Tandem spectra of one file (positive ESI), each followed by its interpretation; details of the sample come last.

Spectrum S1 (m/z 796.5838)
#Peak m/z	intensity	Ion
86.097	4	C5H12N+
184.073	100	C5H15NO4P+
796.587	5	C45H83NO8P+ precursor
Best ion formula, uncertain: C45H83NO8P+. It comes off at 9.4 min. Collision energy 25.

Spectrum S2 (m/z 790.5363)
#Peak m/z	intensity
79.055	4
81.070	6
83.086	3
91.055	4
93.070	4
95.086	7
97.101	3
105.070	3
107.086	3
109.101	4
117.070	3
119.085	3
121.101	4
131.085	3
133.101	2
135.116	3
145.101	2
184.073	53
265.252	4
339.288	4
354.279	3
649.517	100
The ion is C45H77NO8P+. It comes off at 9.5 min. Collision energy 25.

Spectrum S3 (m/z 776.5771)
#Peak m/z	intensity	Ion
86.097	4
184.073	100	C5H15NO4P+
577.518	9	C37H69O4+
776.578	15	C42H83NO9P+ precursor
Best ion formula, uncertain: C42H83NO9P+. It comes off at 9.6 min. Collision energy 25.

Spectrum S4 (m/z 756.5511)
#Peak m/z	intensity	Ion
86.097	3
184.073	100	C5H15NO4P+
756.551	6	C42H79NO8P+ precursor
C42H79NO8P+; most likely C42H78NO8P as [M+H]+. No structure assigned. Likely class: Glycerophospholipids. It comes off at 9.3 min. Collision energy 25.

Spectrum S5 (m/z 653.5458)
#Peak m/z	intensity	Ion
79.055	9	C6H7+
81.070	21	C6H9+
83.086	11	C6H11+
85.102	7	C6H13+
91.054	15	C7H7+
93.070	13	C7H9+
95.086	24	C7H11+
97.101	11	C7H13+
105.070	10	C8H9+
107.086	7	C8H11+
109.101	13	C8H13+
111.117	5	C8H15+
117.070	8	C9H9+
119.085	12	C9H11+
121.101	9	C9H13+
123.117	7	C9H15+
129.070	3	C10H9+
131.085	10	C10H11+
133.101	8	C10H13+
135.117	6	C10H15+
137.132	2	C10H17+
143.085	3	C11H11+
145.101	6	C11H13+
147.117	4	C11H15+
149.132	3	C11H17+
157.101	3	C12H13+
159.117	4	C12H15+
161.132	3	C12H17+
171.117	3	C13H15+
173.132	3	C13H17+
201.164	3	C15H21+
203.179	5	C15H23+
267.268	3	C18H35O+
293.283	3
367.320	25	C23H43O3+
653.547	100	C43H73O4+ precursor
Best ion formula, uncertain: C43H73O4+. Likely class: Glycerolipids. It comes off at 9.5 min. Collision energy 25.

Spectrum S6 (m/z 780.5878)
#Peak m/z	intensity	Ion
86.097	16	C5H12N+
146.981	45
184.073	100	C5H15NO4P+
575.502	15	C37H67O4+
597.484	50	C32H70O7P+
721.476	30
Best ion formula, uncertain: C45H83NO7P+. The spectrum may be mixed. It comes off at 9.6 min. Collision energy 25.

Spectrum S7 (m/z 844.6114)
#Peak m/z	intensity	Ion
85.029	2
184.073	4
252.268	10	C17H34N+
256.263	2
264.268	100	C18H34N+
282.278	10	C18H36NO+
490.497	4
502.497	14	C34H64NO+
504.512	7	C34H66NO+
520.508	18	C34H66NO2+
844.612	27	C46H86NO12+ precursor
Likely the lipid Hex2Cer 34:1;O2 (C46H87NO13, [M+H-H2O]+). It comes off at 9.3 min. Collision energy 25.

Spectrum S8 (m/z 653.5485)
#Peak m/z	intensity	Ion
79.055	10	C6H7+
81.070	20	C6H9+
83.086	11	C6H11+
85.102	9	C6H13+
91.054	16	C7H7+
93.070	12	C7H9+
95.086	25	C7H11+
97.101	11	C7H13+
105.070	11	C8H9+
107.086	8	C8H11+
109.101	14	C8H13+
111.117	5	C8H15+
117.070	8	C9H9+
119.085	11	C9H11+
121.101	8	C9H13+
123.117	7	C9H15+
129.070	3	C10H9+
131.085	11	C10H11+
133.101	8	C10H13+
135.117	6	C10H15+
137.132	3	C10H17+
143.085	3	C11H11+
145.101	6	C11H13+
147.117	4	C11H15+
149.132	3	C11H17+
157.101	3	C12H13+
159.117	4	C12H15+
161.132	3	C12H17+
171.116	3	C13H15+
173.132	3	C13H17+
201.163	3	C15H21+
203.179	6	C15H23+
267.268	3	C18H35O+
293.283	4
367.320	27	C23H43O3+
653.547	100	C43H73O4+ precursor
Best ion formula, uncertain: C43H73O4+. Likely class: Glycerolipids. It comes off at 9.4 min. Collision energy 25.

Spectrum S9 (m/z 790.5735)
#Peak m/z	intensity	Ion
79.055	4
81.070	6	C6H9+
83.086	4
91.055	5	C7H7+
93.070	5	C7H9+
95.086	8	C7H11+
97.101	3
105.070	3
107.086	3
109.101	5	C8H13+
117.070	3
119.085	4
121.101	4	C9H13+
131.085	4
133.101	2
135.116	3
145.101	2
184.073	38
265.252	4	C18H33O+
339.289	4	C21H39O3+
354.279	3
385.272	2
649.517	100
Tentatively the lipid PC O-36:4 (C44H82NO7P, [M+Na]+). Another ion of the same compound would help confirm this. The spectrum may be mixed. It comes off at 9.5 min. Collision energy 25.

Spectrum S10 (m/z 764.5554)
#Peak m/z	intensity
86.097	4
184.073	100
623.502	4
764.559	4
Best ion formula, uncertain: C42H80NNaO7P+. Another ion of the same compound would help confirm this. It comes off at 9.3 min. Collision energy 25.

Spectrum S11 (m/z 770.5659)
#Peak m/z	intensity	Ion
86.097	4
184.073	100	C5H15NO4P+
770.572	4	C43H81NO8P+ precursor
Best ion formula, uncertain: C43H81NO8P+. It comes off at 9.6 min. Collision energy 25.

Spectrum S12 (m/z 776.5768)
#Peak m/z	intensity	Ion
86.097	3
184.073	100	C5H15NO4P+
776.577	6	C42H83NO9P+ precursor
C42H83NO9P+; most likely C42H82NO9P as [M+H]+. No structure assigned. Likely class: Glycerophospholipids. It comes off at 9.3 min. Collision energy 25.

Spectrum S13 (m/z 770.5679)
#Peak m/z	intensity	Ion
86.097	4
184.073	100	C5H15NO4P+
770.572	4	C43H81NO8P+ precursor
Best ion formula, uncertain: C43H81NO8P+. It comes off at 9.5 min. Collision energy 25.

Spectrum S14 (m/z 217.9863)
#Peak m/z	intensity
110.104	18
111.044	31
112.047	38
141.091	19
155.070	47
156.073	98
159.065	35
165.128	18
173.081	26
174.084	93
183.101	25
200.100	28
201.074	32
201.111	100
Not annotated. It comes off at 9.5 min. Collision energy 25.

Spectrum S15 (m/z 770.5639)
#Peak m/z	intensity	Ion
86.097	4	C5H12N+
184.073	100	C5H15NO4P+
770.570	4	C43H81NO8P+ precursor
Best ion formula, uncertain: C43H81NO8P+. It comes off at 9.4 min. Collision energy 25.

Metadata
Sample origin: Homo sapiens
Acquired on: ABI Sciex 6600 TripleTOF
Strain: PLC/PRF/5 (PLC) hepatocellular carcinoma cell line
Genotype: circLARP2 knockout
Material: Cultured cells
Sample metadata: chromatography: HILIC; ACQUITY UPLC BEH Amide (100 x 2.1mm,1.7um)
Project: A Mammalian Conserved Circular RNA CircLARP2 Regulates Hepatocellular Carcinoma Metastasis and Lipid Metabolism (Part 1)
